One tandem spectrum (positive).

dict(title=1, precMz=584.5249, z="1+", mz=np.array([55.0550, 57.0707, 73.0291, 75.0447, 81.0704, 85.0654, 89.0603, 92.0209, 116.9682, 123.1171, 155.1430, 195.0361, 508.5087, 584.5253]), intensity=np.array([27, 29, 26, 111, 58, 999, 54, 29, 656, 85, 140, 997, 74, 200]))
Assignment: By mass alone: 123.1171 C9H15+, 89.0603 C4H9O2+, 85.0654 C5H9O+, 81.0704 C6H9+, 75.0447 C3H7O2+. No confident formula. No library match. It comes off at 16.8 min.

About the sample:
Source: Homo sapiens
Instrument: Q-Exactive MS
Study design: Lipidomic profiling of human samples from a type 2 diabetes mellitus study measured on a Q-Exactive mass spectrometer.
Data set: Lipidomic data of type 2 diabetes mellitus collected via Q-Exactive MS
Keywords: metabolomics
Repository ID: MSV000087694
